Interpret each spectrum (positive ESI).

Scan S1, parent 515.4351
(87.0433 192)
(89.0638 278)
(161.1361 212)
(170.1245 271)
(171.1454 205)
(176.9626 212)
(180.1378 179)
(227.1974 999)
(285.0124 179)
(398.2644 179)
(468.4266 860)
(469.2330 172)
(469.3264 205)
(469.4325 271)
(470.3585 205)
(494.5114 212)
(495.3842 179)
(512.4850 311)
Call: Fragments with one fitting formula: 87.0433 C4H7O2+. RT 560 s.

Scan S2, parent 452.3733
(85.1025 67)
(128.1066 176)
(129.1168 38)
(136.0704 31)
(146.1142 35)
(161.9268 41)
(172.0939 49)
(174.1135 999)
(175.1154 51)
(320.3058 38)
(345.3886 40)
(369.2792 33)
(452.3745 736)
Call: Ion formula probably C27H50NO4+. This scan alone may not settle the call. RT 403 s.

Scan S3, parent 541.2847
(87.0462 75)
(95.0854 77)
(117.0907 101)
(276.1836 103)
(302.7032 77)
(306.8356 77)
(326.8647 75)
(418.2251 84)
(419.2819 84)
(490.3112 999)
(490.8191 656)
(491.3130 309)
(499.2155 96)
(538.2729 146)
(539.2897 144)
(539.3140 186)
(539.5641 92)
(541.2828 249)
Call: Fragments with one fitting formula: 95.0854 C7H11+. RT 363 s.

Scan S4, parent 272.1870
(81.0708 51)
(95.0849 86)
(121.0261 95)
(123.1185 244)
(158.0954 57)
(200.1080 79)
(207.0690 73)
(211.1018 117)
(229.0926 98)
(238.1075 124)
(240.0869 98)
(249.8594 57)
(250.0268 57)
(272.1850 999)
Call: Fragments with one fitting formula: 95.0849 C7H11+. RT 148 s.

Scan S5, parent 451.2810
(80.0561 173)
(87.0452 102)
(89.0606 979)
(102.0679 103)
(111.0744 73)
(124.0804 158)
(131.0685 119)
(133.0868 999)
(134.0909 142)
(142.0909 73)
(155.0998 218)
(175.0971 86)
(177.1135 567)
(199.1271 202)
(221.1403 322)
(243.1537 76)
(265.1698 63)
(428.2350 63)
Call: No annotation. RT 203 s.

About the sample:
Organism or sample type: Homo sapiens
Instrument: maXis
Study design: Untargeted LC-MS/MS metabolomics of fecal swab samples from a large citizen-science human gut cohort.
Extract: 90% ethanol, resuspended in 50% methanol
Material: feces
Clinical group: healthy
Title: AmericanGut3K dataset
